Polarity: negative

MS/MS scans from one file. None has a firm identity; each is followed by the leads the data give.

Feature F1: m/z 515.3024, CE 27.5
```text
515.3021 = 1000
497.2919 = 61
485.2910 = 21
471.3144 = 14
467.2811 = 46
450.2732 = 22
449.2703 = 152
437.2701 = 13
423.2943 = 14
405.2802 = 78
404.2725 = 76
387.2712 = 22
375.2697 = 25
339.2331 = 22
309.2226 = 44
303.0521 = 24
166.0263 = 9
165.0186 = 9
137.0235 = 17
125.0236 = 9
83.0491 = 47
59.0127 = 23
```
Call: Losses from the precursor: H2O to 497.2919. Ion formula probably C30H43O7-. (p = 0.57)

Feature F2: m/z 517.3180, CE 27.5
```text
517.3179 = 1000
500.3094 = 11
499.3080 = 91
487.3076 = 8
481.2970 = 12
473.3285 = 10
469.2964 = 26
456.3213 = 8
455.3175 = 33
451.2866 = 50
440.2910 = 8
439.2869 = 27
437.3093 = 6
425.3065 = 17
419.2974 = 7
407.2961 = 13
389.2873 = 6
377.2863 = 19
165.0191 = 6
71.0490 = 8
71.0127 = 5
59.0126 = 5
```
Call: Losses from the precursor: H2O to 499.3080, 2 H2O to 481.2970, CO2 to 473.3285. Fragment formulas: 499.3080 C30H43O6-, 469.2964 C29H41O5-, 455.3175 C29H43O4-, 451.2866 C29H39O4-, 439.2869 C28H39O4-, 377.2863 C27H37O-. Ion formula probably C30H45O7-. (p = 0.86)

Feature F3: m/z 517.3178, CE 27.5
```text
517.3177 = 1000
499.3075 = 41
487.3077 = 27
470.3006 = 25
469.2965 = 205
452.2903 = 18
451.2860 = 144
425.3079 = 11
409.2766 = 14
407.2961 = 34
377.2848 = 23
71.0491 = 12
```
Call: Losses from the precursor: H2O to 499.3075, CH2O to 487.3077. Fragment formulas: 499.3075 C30H43O6-, 487.3077 C29H43O6-, 469.2965 C29H41O5-, 451.2860 C29H39O4-, 407.2961 C28H39O2-, 377.2848 C27H37O-. Ion formula probably C30H45O7-. (p = 0.86)

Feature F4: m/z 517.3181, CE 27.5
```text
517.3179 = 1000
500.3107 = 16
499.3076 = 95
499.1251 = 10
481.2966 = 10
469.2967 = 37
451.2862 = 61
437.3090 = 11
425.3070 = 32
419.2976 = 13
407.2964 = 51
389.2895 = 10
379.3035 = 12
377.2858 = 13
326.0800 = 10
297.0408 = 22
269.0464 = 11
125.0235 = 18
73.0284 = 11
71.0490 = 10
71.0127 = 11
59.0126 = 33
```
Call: Losses from the precursor: H2O to 499.3076, 2 H2O to 481.2966. Peaks explained: 499.3076 C30H43O6-, 469.2967 C29H41O5-, 451.2862 C29H39O4-, 407.2964 C28H39O2-. Ion formula probably C30H45O7-. (p = 0.86)

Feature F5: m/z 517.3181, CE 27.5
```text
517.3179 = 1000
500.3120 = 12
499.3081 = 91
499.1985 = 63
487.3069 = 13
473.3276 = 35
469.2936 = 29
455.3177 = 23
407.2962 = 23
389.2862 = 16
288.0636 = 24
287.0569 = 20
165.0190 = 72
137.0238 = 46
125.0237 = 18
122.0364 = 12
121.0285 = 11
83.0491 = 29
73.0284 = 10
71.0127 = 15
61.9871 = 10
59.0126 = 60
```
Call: Losses from the precursor: H2O to 499.3081. Low-mass fragments fit 122.0364 C5H4N3O-. Formula: undetermined. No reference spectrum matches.

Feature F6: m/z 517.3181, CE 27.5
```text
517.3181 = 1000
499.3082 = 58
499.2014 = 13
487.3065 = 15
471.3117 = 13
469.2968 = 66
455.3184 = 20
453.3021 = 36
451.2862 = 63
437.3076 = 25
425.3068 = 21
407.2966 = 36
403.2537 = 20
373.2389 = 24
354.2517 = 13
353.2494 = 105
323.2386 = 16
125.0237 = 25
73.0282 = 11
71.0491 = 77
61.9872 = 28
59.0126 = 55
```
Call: Losses from the precursor: H2O to 499.3082, CH2O2 + H2O to 453.3021. Candidate ion formulas, none certain: C31H41N4O3-, score 0.57. If C31H41N4O3-: fragments: 469.2968 C30H37N4O-, 353.2494 C24H33O2-. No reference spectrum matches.

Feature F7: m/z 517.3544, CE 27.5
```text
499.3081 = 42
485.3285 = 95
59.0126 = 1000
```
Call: Candidate ion formulas, none certain: C32H45N4O2-, score 0.11. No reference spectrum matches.

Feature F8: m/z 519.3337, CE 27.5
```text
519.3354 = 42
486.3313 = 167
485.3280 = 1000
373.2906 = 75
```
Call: Ion formula C30H47O7-; adduct and structure open.

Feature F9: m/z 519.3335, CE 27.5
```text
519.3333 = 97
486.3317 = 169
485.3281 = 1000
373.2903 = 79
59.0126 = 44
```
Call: Ion formula C30H47O7-; adduct and structure open.

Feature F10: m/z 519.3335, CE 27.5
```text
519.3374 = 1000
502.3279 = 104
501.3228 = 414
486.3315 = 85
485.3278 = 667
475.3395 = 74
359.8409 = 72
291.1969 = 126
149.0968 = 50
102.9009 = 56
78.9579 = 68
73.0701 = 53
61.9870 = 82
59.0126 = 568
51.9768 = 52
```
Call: Losses from the precursor: H2O to 501.3228. Low-mass fragments fit 149.0968 C10H13O-. Candidate ion formulas, none certain: C31H43N4O3-, score 0.39. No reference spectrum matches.

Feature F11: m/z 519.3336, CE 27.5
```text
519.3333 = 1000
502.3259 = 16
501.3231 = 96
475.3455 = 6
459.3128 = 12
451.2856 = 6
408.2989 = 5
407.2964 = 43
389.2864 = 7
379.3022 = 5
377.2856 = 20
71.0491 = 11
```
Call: Losses from the precursor: H2O to 501.3231, C2H4O2 to 459.3128. Candidate ion formulas, none certain: C31H43N4O3-, score 0.59. If C31H43N4O3-: fragments: 501.3231 C31H41N4O2-, 459.3128 C29H39N4O-, 451.2856 C30H35N4-, 407.2964 C28H39O2-, 389.2864 C28H37O-, 377.2856 C27H37O-. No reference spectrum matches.

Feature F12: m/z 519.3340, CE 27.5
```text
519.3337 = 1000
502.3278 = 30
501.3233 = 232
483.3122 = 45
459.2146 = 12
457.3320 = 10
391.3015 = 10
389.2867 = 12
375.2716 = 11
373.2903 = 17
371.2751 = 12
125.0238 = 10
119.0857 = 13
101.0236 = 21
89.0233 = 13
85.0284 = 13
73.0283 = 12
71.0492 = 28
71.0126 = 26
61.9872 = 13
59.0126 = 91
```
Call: Losses from the precursor: H2O to 501.3233. Candidate ion formulas, none certain: C31H43N4O3-, score 0.23. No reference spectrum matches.

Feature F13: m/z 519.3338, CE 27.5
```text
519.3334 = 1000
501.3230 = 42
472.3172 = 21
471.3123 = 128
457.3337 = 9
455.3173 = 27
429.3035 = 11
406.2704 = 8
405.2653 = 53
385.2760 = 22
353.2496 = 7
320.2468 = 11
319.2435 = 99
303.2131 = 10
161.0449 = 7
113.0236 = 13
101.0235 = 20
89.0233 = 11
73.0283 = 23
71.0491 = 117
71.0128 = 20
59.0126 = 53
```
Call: Losses from the precursor: H2O to 501.3230, CH2O2 + H2O to 455.3173. Candidate ion formulas, none certain: C31H43N4O3-, score 0.53. If C31H43N4O3-: fragment formulas: 501.3230 C31H41N4O2-, 471.3123 C30H39N4O-, 405.2653 C25H33N4O-, 319.2435 C24H31-. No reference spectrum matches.

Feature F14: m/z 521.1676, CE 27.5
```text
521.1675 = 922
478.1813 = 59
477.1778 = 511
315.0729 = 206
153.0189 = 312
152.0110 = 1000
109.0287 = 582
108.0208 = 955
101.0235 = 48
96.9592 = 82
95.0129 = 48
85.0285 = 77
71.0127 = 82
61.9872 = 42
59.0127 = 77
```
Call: Losses from the precursor: CO2 to 477.1778. Low-mass fragments fit 108.0208 C4H2N3O-. Formula: undetermined. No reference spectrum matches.

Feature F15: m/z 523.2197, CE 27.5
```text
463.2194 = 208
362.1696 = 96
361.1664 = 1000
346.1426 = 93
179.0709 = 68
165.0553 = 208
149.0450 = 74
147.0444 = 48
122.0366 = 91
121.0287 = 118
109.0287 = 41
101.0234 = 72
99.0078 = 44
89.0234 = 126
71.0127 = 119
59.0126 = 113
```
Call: Losses from the precursor: C6H10O5 to 361.1664. Main product ions: 361.1664 C20H25O6-, 165.0553 C9H9O3-, 121.0287 C7H5O2-. [M-H]- of C26H36O11; a weak lead is Secoisolariciresinol monoglucoside, COc1cc(CC(CO)C(COC2OC(CO)C(O)C(O)C2O)Cc2ccc(O)c(OC)c2)ccc1O or something close to it. Likely class: Lignan glycosides. (p = 0.56).
Structure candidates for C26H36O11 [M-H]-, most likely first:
  56% Secoisolariciresinol monoglucoside, COc1cc(CC(CO)C(COC2OC(CO)C(O)C(O)C2O)Cc2ccc(O)c(OC)c2)ccc1O
  44% not listed

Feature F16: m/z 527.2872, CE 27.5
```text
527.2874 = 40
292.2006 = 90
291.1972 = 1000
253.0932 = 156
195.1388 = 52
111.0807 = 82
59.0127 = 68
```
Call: Main product ions: 291.1972 C18H27O3-, 253.0932 C9H17O8-, 111.0807 C7H11O-. Ion C27H43O10-, likely [M-H]- of C27H44O10; structure open. Likely class: Fatty Acyls. (p = 0.86)

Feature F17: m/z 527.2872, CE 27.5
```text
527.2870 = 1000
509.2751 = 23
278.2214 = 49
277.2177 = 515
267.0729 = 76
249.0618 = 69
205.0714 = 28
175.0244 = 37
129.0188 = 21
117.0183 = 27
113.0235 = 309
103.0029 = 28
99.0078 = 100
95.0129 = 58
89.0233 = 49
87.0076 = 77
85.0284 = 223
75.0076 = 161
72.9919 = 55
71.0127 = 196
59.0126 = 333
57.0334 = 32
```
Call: Candidate ion formulas, none certain: C28H39N4O6-, score 0.37. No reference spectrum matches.

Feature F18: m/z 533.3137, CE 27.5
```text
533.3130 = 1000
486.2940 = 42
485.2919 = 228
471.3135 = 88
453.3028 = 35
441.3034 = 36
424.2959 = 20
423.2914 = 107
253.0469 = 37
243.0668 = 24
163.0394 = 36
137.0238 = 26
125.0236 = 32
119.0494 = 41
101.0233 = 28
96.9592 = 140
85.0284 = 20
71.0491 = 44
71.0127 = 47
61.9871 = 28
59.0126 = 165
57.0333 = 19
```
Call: Ion formula probably C30H45O8-. This spectrum alone may not be enough to confirm it. (p = 0.66)

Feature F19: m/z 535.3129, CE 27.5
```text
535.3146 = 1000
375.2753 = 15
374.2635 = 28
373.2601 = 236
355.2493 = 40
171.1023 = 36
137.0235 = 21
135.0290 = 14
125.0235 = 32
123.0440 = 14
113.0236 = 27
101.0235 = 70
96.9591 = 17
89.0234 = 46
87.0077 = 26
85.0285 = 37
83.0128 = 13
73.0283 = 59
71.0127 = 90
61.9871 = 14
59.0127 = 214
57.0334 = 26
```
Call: Losses from the precursor: C6H10O5 to 373.2601, C6H12O6 to 355.2493. Candidate ion formulas, none certain: C27H43N4O7-, score 0.14. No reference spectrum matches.

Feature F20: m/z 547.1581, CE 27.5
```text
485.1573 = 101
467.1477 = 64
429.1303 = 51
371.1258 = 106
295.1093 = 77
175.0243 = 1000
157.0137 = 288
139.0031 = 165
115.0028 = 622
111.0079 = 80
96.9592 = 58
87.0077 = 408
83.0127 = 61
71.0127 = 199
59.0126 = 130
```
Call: Losses from the precursor: C6H8O6 to 371.1258. Assigned ions: 175.0243 C6H7O6-, 157.0137 C6H5O5-, 115.0028 C4H3O4-. Ion formula probably C25H27N2O12-. (p = 0.71)

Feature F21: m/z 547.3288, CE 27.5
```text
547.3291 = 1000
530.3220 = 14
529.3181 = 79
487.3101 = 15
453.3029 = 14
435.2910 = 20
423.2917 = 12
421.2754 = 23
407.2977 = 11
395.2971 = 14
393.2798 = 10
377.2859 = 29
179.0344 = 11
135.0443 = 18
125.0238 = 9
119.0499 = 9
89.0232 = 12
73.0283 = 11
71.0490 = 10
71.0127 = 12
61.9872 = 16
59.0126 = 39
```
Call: Losses from the precursor: H2O to 529.3181. Low-mass fragments fit 119.0499 C8H7O-. Candidate ion formulas, none certain: C32H43N4O4-, score 0.44. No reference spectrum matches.

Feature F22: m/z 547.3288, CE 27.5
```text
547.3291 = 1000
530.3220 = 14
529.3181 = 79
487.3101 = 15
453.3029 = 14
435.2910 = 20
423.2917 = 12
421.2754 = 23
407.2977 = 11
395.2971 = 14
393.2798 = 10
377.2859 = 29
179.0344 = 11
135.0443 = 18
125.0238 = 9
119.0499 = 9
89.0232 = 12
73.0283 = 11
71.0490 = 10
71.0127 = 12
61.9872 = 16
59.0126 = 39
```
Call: Losses from the precursor: H2O to 529.3181. Low-mass fragments fit 119.0499 C8H7O-. Candidate ion formulas, none certain: C32H43N4O4-, score 0.44. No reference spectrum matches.
